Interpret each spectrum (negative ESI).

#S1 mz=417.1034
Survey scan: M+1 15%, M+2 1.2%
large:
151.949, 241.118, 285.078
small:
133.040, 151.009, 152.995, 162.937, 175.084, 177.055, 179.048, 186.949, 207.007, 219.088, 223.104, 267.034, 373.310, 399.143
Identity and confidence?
Tentative formulas, best first: C13H27N2O7P2S- (82% of fragment height). Retention 35.0 min. CE 35.

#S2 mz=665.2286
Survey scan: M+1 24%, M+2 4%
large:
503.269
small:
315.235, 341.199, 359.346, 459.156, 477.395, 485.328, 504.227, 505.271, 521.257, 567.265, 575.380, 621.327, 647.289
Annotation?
Tentative formulas, best first: C33H37N4O9S- (63% of fragment height). Retention 35.1 min. CE 35.

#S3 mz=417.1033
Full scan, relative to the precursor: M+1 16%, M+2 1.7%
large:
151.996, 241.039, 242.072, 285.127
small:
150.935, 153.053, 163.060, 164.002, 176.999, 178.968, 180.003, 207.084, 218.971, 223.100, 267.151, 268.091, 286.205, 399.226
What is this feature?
Tentative formulas, best first: C13H27N2O7P2S- (81% of fragment height). Retention 35.2 min. CE 35.

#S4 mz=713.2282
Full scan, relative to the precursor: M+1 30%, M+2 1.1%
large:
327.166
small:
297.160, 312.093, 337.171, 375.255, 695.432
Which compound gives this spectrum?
Not annotated. Retention 35.2 min. CE 35.

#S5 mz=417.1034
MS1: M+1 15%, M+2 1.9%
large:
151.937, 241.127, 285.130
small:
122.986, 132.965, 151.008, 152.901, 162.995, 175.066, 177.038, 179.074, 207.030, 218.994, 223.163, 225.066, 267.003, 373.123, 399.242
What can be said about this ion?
Tentative formulas, best first: C13H27N2O7P2S- (85% of fragment height). Retention 35.3 min. CE 35.

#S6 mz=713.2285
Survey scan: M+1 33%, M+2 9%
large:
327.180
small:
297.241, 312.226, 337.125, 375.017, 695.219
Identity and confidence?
No annotation. Retention 35.3 min. CE 35.

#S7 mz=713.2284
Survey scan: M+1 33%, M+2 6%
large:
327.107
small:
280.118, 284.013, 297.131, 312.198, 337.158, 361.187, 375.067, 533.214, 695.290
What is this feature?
Tentative formulas, best first: C26H42N4O17P- (90% of fragment height). Retention 35.3 min. CE 35.

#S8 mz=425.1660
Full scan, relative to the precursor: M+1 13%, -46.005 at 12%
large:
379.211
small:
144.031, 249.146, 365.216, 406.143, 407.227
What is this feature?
Tentative composition C17H29O12-. This scan alone may not settle the call. Some main peaks are unassigned, so the spectrum may be mixed. Retention 35.3 min. CE 35.

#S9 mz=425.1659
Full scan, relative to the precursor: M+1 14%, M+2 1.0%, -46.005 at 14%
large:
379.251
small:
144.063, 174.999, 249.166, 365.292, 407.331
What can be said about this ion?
Tentative composition C17H29O12-. This scan alone may not settle the call. Some main peaks are unassigned, so the spectrum may be mixed. Retention 35.4 min. CE 35.

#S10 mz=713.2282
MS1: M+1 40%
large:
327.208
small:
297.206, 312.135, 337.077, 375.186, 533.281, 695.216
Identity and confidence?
Tentative formulas, best first: C26H42N4O17P- (89% of fragment height); C37H37N4O9S- (92% of fragment height). Retention 35.4 min. CE 35.

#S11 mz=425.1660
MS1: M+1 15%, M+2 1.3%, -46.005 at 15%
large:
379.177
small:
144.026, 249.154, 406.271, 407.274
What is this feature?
Tentative composition C17H29O12-. This scan alone may not settle the call. Some main peaks are unassigned, so the spectrum may be mixed. Retention 35.4 min. CE 35.

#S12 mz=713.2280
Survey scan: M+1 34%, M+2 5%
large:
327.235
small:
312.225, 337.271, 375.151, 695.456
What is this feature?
Tentative formulas, best first: C37H37N4O9S- (90% of fragment height). Retention 35.4 min. CE 35.

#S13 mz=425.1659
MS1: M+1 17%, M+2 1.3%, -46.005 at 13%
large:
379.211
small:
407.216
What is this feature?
Tentative composition C17H29O12-. This scan alone may not settle the call. Some main peaks are unassigned, so the spectrum may be mixed. Retention 35.4 min. CE 35.

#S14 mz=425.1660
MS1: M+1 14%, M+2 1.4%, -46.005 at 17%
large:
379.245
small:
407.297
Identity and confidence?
Tentative composition C17H29O12-. This scan alone may not settle the call. Some main peaks are unassigned, so the spectrum may be mixed. Retention 35.4 min. CE 35.

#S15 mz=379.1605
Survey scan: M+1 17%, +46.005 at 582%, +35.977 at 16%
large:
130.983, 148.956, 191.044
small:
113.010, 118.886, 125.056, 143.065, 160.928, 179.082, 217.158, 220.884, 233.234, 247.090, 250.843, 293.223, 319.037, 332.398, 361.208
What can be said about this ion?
Tentative composition C16H27O10-. Another ion of the same compound would help confirm this. Some main peaks are unassigned, so the spectrum may be mixed. Retention 35.5 min. CE 35.

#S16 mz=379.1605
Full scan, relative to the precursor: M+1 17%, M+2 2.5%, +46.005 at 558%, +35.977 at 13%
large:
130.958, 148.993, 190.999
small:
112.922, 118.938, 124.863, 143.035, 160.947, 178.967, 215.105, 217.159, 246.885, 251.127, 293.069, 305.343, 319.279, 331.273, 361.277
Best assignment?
Tentative composition C16H27O10-. Another ion of the same compound would help confirm this. Some main peaks are unassigned, so the spectrum may be mixed. Retention 35.5 min. CE 35.

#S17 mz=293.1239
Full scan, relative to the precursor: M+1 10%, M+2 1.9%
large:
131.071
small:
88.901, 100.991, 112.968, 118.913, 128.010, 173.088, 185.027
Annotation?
Neutral losses: C6H10O5 to 131.071. Tentative formulas, best first: C12H21O8- (32% of fragment height). Retention 35.6 min. CE 35.

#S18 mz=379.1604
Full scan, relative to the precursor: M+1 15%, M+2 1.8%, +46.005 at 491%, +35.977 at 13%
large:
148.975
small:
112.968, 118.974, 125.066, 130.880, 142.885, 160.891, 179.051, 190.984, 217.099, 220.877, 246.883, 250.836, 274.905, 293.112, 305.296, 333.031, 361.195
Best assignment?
Tentative formulas, best first: C12H33N2O5P2S- (46% of fragment height). Retention 35.6 min. CE 35.

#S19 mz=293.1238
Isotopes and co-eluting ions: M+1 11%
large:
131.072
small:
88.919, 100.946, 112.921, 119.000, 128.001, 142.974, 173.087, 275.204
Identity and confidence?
Neutral losses: C6H10O5 to 131.072. Tentative formulas, best first: C12H21O8- (30% of fragment height). Retention 35.6 min. CE 35.

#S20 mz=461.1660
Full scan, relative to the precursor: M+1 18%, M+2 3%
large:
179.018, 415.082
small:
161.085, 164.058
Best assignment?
Tentative composition C20H29O12-. This scan alone may not settle the call. Some main peaks are unassigned, so the spectrum may be mixed. Retention 35.6 min. CE 35.

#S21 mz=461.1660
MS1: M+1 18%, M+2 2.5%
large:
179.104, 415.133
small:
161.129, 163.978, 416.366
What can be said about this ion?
Tentative composition C20H29O12-. This scan alone may not settle the call. Some main peaks are unassigned, so the spectrum may be mixed. Retention 35.7 min. CE 35.

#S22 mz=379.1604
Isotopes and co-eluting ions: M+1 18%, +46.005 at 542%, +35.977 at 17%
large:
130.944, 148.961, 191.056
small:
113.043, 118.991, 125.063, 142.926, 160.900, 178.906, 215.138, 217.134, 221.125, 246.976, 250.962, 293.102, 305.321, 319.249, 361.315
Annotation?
Tentative composition C16H27O10-. Some main peaks are unassigned, so the spectrum may be mixed. Retention 35.7 min. CE 35.

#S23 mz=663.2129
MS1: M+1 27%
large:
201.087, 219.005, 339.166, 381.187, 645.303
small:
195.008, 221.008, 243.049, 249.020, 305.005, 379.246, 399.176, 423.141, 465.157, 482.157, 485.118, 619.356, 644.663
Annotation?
Tentative formulas, best first: C39H33F2N2O4S- (85% of fragment height). Retention 35.7 min. CE 35.

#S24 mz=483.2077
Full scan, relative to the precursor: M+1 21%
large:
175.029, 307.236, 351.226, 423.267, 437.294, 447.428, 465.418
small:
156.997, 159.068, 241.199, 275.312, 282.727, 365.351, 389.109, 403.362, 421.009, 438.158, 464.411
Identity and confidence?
Tentative composition C20H35O13-. This scan alone may not settle the call. Some main peaks are unassigned, so the spectrum may be mixed. Retention 35.7 min. CE 35.

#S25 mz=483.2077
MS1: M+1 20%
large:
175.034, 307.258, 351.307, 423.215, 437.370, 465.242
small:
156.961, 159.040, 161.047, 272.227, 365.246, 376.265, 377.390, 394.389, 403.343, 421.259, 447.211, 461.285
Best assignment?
Tentative composition C20H35O13-. This scan alone may not settle the call. Some main peaks are unassigned, so the spectrum may be mixed. Retention 35.8 min. CE 35.

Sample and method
Listed for the study as a whole: Petroselinum crispum, blank sample
Acquired on: LTQ-FT (Thermo Fisher Scientific)
Sample: tissue: root; organism: Petroselinum crispum; cultivar: Paramount; treatment: cultivation shelf grown
Title: LC-MS analysis of parsley
